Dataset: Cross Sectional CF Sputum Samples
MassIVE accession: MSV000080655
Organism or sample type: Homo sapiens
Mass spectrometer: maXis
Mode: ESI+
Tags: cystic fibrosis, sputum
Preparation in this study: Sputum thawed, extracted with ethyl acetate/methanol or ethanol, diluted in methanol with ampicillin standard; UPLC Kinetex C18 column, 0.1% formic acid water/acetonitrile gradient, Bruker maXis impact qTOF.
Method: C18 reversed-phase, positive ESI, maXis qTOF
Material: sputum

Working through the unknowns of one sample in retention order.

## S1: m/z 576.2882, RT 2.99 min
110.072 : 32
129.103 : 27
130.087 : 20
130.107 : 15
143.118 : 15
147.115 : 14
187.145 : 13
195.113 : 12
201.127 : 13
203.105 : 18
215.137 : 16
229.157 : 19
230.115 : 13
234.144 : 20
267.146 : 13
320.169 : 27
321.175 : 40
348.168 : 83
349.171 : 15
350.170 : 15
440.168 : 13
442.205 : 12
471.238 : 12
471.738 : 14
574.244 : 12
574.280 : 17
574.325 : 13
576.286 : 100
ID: Small ions: 143.118 C7H15N2O+, 130.087 C6H12NO2+, 129.103 C6H13N2O+. Formula: undetermined. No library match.

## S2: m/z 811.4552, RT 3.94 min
155.081 : 30 [C7H11N2O2+]
169.136 : 10
171.109 : 8
217.121 : 9
229.156 : 10 [C11H21N2O3+]
242.113 : 12
244.093 : 8
252.134 : 22 [C12H18N3O3+]
253.135 : 15
266.185 : 10
323.209 : 49
324.211 : 11
341.176 : 8
343.156 : 9
351.201 : 24
357.170 : 9
410.245 : 9
438.235 : 28
549.264 : 14
567.276 : 38
568.285 : 11
652.358 : 15
657.385 : 10
662.354 : 18
680.357 : 47 [C31H50N7O10+]
681.366 : 27 [C33H53N4O11+]
793.439 : 9
811.456 : 100 [precursor]
ID: Ion formula probably C37H63N8O12+.

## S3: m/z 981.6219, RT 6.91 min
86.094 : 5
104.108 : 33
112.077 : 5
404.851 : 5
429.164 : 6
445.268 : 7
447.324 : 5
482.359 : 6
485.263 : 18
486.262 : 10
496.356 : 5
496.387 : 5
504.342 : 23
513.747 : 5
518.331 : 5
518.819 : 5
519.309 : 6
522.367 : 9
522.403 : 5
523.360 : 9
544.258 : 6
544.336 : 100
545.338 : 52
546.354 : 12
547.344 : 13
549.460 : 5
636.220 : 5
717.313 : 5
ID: Small ions: 112.077 C6H10NO+, 104.108 C5H14NO+. Commonly read as 104.108 (choline), though other structures fit. Formula: undetermined. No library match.
